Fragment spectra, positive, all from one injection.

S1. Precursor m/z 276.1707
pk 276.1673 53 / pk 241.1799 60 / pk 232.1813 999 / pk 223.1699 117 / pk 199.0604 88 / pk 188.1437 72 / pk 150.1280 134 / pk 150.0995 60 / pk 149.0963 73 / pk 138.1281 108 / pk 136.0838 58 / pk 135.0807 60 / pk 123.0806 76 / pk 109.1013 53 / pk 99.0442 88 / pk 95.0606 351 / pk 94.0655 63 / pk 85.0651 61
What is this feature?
Tentative composition C15H22N3O2+. Retention 3.2 min.
Peak formulas, by exact mass: 232.1813 C14H22N3+ loss of CO2 | 188.1437 C13H18N+ loss of C2H4N2O2 | 150.1280 C10H16N+ loss of C5H6N2O2 | 149.0963 C10H13O+ loss of C5H9N3O | 138.1281 C9H16N+ loss of C6H6N2O2 | 135.0807 C9H11O+ loss of C6H11N3O | 123.0806 C8H11O+ loss of C7H11N3O | 109.1013 C8H13+ loss of C7H9N3O2 | 99.0442 C5H7O2+ loss of C10H15N3 | 95.0606 C5H7N2+ loss of C10H15NO2 | 94.0655 C6H8N+ loss of C9H14N2O2 | 85.0651 C5H9O+ loss of C10H13N3O

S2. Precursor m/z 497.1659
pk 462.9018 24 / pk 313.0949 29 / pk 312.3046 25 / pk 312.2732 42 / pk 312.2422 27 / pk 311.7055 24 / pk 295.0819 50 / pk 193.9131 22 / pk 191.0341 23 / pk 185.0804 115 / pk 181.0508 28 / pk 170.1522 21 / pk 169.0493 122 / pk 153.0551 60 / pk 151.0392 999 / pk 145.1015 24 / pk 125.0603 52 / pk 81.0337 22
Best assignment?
[M+H]+ of C23H28O12; a weak lead is COc1cc(C(=O)OCC2OC(Oc3cc(OC)c(OC)c(OC)c3)C(O)C(O)C2O)ccc1O or something close to it. Retention 3.2 min.
Peak formulas, by exact mass: 295.0819 C14H15O7+ | 185.0804 C9H13O4+ | 169.0493 C8H9O4+ | 153.0551 C8H9O3+ | 151.0392 C8H7O3+ | 125.0603 C7H9O2+
Possible structures for C23H28O12 [M+H]+ (probability): COc1cc(C(=O)OCC2OC(Oc3cc(OC)c(OC)c(OC)c3)C(O)C(O)C2O)ccc1O (0.51) | other (0.49)

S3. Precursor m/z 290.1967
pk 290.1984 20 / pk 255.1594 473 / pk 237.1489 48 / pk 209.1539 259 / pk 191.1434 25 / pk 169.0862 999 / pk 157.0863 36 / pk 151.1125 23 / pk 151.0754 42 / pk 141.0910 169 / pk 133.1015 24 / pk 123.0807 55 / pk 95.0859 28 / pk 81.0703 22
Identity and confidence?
C14H28NO5+; most likely C14H24O5 as [M+NH4]+. No structure assigned. Much of the strong signal is not assigned to this ion. Retention 3.2 min.

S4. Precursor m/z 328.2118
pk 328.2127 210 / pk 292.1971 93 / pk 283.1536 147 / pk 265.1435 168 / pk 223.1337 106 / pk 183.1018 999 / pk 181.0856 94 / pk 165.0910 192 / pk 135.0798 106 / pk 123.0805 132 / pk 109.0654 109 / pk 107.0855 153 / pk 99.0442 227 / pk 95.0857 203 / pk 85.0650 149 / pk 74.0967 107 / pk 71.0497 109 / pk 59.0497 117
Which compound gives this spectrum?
Tentative composition C17H30NO5+. Retention 3.2 min.
Peak formulas, by exact mass: 328.2127 C17H30NO5+ (precursor) | 283.1536 C15H23O5+ loss of C2H7N | 265.1435 C15H21O4+ loss of C2H9NO | 223.1337 C13H19O3+ loss of C4H11NO2 | 183.1018 C10H15O3+ loss of C7H15NO2 | 181.0856 C10H13O3+ loss of C7H17NO2 | 165.0910 C10H13O2+ loss of C7H17NO3 | 135.0798 C9H11O+ loss of C8H19NO4 | 123.0805 C8H11O+ | 109.0654 C7H9O+ | 107.0855 C8H11+ | 99.0442 C5H7O2+ | 95.0857 C7H11+ | 85.0650 C5H9O+ | 71.0497 C4H7O+ | 59.0497 C3H7O+

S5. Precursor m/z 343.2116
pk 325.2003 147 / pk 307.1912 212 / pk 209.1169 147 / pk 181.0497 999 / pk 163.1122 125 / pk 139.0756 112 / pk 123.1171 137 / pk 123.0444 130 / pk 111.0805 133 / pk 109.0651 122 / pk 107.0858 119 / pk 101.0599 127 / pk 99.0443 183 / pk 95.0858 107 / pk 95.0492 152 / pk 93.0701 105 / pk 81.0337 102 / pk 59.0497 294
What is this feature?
C18H31O6+; most likely C18H30O6 as [M+H]+. No structure assigned. Retention 3.2 min.
Peak formulas, by exact mass: 307.1912 C18H27O4+ loss of 2 H2O | 209.1169 C12H17O3+ loss of C6H14O3 | 181.0497 C9H9O4+ loss of C9H22O2 | 163.1122 C11H15O+ loss of C7H16O5 | 139.0756 C8H11O2+ | 123.1171 C9H15+ | 123.0444 C7H7O2+ | 111.0805 C7H11O+ | 109.0651 C7H9O+ | 107.0858 C8H11+ | 101.0599 C5H9O2+ | 99.0443 C5H7O2+ | 95.0858 C7H11+ | 95.0492 C6H7O+ | 93.0701 C7H9+ | 81.0337 C5H5O+ | 59.0497 C3H7O+

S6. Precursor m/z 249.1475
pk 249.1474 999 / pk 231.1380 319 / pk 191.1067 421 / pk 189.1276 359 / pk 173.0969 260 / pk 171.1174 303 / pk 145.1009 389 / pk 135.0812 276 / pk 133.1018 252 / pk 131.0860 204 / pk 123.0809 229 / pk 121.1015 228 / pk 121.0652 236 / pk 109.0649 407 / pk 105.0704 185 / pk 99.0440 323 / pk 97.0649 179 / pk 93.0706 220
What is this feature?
Mass differences fit H2O to 231.1380, C2H4O2 to 189.1276. Small ions: 171.1174 C13H15+, 133.1018 C10H13+, 131.0860 C10H11+, 123.0809 C8H11O+, 121.1015 C9H13+, 121.0652 C8H9O+, 109.0649 C7H9O+, 105.0704 C8H9+, 99.0440 C5H7O2+, 97.0649 C6H9O+. Retention 3.3 min.

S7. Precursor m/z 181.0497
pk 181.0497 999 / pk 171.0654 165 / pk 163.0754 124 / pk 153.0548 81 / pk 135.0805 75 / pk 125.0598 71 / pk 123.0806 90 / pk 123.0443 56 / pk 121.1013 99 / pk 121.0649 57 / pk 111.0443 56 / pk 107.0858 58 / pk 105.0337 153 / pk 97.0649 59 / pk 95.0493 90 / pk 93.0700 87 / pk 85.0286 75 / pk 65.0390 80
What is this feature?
Composition C9H9O4+; not identified further. Retention 3.3 min.
Peak formulas, by exact mass: 181.0497 C9H9O4+ (precursor) | 153.0548 C8H9O3+ loss of CO | 125.0598 C7H9O2+ loss of C2O2 | 123.0443 C7H7O2+ loss of C2H2O2 | 111.0443 C6H7O2+ loss of C3H2O2 | 105.0337 C7H5O+ loss of C2H4O3 | 97.0649 C6H9O+ loss of C3O3 | 95.0493 C6H7O+ loss of C3H2O3 | 93.0700 C7H9+ loss of C2O4 | 85.0286 C4H5O2+ loss of C5H4O2 | 65.0390 C5H5+ loss of C4H4O4

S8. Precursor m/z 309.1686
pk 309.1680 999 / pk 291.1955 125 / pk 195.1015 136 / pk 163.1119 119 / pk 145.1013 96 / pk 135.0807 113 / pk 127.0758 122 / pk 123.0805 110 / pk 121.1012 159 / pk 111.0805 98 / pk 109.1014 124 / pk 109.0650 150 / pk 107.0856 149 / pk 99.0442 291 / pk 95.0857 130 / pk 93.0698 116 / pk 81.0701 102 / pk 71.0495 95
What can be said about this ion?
Small ions: 163.1119 C11H15O+, 145.1013 C11H13+, 135.0807 C9H11O+, 127.0758 C7H11O2+, 123.0805 C8H11O+, 121.1012 C9H13+, 111.0805 C7H11O+, 109.1014 C8H13+, 109.0650 C7H9O+, 107.0856 C8H11+, 99.0442 C5H7O2+, 95.0857 C7H11+, 93.0698 C7H9+, 81.0701 C6H9+, 71.0495 C4H7O+. Retention 3.3 min.

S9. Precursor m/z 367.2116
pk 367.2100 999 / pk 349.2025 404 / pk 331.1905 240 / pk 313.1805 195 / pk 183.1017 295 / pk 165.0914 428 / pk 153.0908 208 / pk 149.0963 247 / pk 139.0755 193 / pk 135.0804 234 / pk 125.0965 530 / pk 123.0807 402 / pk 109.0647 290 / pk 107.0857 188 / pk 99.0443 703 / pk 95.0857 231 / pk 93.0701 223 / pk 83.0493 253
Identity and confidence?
Composition C20H31O6+; not identified further. A better scan would help confirm this. Retention 3.3 min.
Peak formulas, by exact mass: 367.2100 C20H31O6+ (precursor) | 349.2025 C20H29O5+ loss of H2O | 331.1905 C20H27O4+ loss of 2 H2O | 313.1805 C20H25O3+ loss of 3 H2O | 183.1017 C10H15O3+ loss of C10H16O3 | 165.0914 C10H13O2+ | 153.0908 C9H13O2+ | 149.0963 C10H13O+ | 139.0755 C8H11O2+ | 135.0804 C9H11O+ | 125.0965 C8H13O+ | 123.0807 C8H11O+ | 109.0647 C7H9O+ | 107.0857 C8H11+ | 99.0443 C5H7O2+ | 95.0857 C7H11+ | 93.0701 C7H9+ | 83.0493 C5H7O+

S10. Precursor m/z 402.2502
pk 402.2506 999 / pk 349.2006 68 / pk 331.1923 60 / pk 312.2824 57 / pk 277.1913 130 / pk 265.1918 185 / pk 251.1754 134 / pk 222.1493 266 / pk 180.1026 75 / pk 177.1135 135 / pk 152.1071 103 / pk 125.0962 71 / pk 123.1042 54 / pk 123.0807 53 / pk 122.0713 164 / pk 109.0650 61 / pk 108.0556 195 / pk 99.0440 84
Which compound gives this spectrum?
[M+H]+ of C21H31N5O3; a weak lead is O=C1CC2(CCCC2)CC(=O)N1CCCC[N+]1([O-])CCN(c2ncccn2)CC1 or something close to it. Retention 3.3 min.
Peak formulas, by exact mass: 402.2506 C21H32N5O3+ (precursor) | 331.1923 C21H23N4+ loss of H9NO3 | 277.1913 C16H25N2O2+ loss of C5H7N3O | 265.1918 C15H25N2O2+ loss of C6H7N3O | 251.1754 C14H23N2O2+ loss of C7H9N3O | 222.1493 C13H20NO2+ loss of C8H12N4O | 180.1026 C10H14NO2+ | 152.1071 C9H14NO+ | 125.0962 C8H13O+ | 123.0807 C8H11O+ | 122.0713 C6H8N3+ | 109.0650 C7H9O+ | 108.0556 C5H6N3+ | 99.0440 C5H7O2+
Possible structures for C21H31N5O3 [M+H]+ (probability): O=C1CC2(CCCC2)CC(=O)N1CCCC[N+]1([O-])CCN(c2ncccn2)CC1 (0.35) | O=C1CC2(CCCC2)CC(=O)N1CCCCN1CC[N+]([O-])(c2ncccn2)CC1 (0.07) | other (0.58)

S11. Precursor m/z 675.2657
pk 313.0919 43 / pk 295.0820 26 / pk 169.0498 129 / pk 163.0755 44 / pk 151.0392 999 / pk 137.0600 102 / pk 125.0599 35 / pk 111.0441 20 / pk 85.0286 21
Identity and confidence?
[M+H]+ of C34H42O14; a weak lead is COc1cc(CC(CO)C(CO)Cc2ccc(OC3OC(COC(=O)c4ccc(O)c(OC)c4)C(O)C(O)C3O)c(OC)c2)ccc1O or something close to it. Retention 3.3 min.
Peak formulas, by exact mass: 313.0919 C14H17O8+ | 169.0498 C8H9O4+ | 163.0755 C10H11O2+ | 151.0392 C8H7O3+ | 137.0600 C8H9O2+
Possible structures for C34H42O14 [M+H]+ (probability): COc1cc(CC(CO)C(CO)Cc2ccc(OC3OC(COC(=O)c4ccc(O)c(OC)c4)C(O)C(O)C3O)c(OC)c2)ccc1O (0.41) | other (0.59)

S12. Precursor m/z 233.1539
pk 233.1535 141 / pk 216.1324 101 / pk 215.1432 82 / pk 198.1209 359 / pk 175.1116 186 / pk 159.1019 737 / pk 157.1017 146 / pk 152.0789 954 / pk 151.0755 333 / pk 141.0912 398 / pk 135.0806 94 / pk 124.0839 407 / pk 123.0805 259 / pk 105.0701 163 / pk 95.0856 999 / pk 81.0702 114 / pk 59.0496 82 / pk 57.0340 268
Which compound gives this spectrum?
Tentative composition C15H21O2+. Retention 3.3 min.
Peak formulas, by exact mass: 233.1535 C15H21O2+ (precursor) | 215.1432 C15H19O+ loss of H2O | 175.1116 C12H15O+ loss of C3H6O | 157.1017 C12H13+ loss of C3H8O2 | 151.0755 C9H11O2+ loss of C6H10 | 141.0912 C8H13O2+ loss of C7H8 | 135.0806 C9H11O+ loss of C6H10O | 123.0805 C8H11O+ loss of C7H10O | 105.0701 C8H9+ loss of C7H12O2 | 95.0856 C7H11+ loss of C8H10O2 | 81.0702 C6H9+ loss of C9H12O2 | 59.0496 C3H7O+ loss of C12H14O | 57.0340 C3H5O+ loss of C12H16O

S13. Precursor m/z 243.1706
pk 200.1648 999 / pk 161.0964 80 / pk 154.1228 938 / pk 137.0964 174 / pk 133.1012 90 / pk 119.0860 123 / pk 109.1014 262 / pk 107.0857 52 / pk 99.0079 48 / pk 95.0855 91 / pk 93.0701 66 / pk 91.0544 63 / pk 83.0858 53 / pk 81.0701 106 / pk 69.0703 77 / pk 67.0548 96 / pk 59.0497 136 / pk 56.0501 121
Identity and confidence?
Tentative composition C12H23N2O3+. Retention 3.4 min.
Peak formulas, by exact mass: 200.1648 C11H22NO2+ loss of HNCO | 161.0964 C11H13O+ loss of CH10N2O2 | 154.1228 C9H16NO+ loss of C3H7NO2 | 137.0964 C9H13O+ loss of C3H10N2O2 | 133.1012 C10H13+ loss of C2H10N2O3 | 119.0860 C9H11+ loss of C3H12N2O3 | 109.1014 C8H13+ loss of C4H10N2O3 | 107.0857 C8H11+ loss of C4H12N2O3 | 99.0079 C4H3O3+ loss of C8H20N2 | 95.0855 C7H11+ loss of C5H12N2O3 | 93.0701 C7H9+ loss of C5H14N2O3 | 91.0544 C7H7+ loss of C5H16N2O3 | 83.0858 C6H11+ loss of C6H12N2O3 | 81.0701 C6H9+ loss of C6H14N2O3 | 69.0703 C5H9+ loss of C7H14N2O3 | 67.0548 C5H7+ loss of C7H16N2O3 | 59.0497 C3H7O+ loss of C9H16N2O2 | 56.0501 C3H6N+ loss of C9H17NO3

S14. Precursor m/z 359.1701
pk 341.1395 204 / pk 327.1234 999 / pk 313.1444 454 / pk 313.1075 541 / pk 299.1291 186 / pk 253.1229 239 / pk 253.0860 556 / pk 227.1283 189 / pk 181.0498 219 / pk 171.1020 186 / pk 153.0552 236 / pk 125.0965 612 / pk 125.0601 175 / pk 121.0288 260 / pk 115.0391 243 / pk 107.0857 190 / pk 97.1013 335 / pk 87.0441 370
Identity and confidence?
Tentative composition C17H27O8+. A better scan would help confirm this. Retention 3.4 min.
Peak formulas, by exact mass: 227.1283 C12H19O4+ loss of C5H8O4 | 181.0498 C9H9O4+ loss of C8H18O4 | 171.1020 C9H15O3+ loss of C8H12O5 | 153.0552 C8H9O3+ | 125.0965 C8H13O+ | 125.0601 C7H9O2+ | 121.0288 C7H5O2+ | 115.0391 C5H7O3+ | 107.0857 C8H11+ | 97.1013 C7H13+ | 87.0441 C4H7O2+

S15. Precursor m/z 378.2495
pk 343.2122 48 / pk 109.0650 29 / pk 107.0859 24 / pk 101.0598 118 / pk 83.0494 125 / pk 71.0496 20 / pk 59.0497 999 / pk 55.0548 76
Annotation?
C18H36NO7+; most likely C18H32O7 as [M+NH4]+. No structure assigned. Retention 3.4 min.
Peak formulas, by exact mass: 343.2122 C18H31O6+ loss of H2O + NH3 | 101.0598 C5H9O2+ | 83.0494 C5H7O+ | 59.0497 C3H7O+ | 55.0548 C4H7+

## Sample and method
Source: Homo sapiens
Acquired on: Q Exactive
This injection: material: skin swab
Title: Pharm vs Control Skin study
Tags: Skin, Metabolomics, Drugs
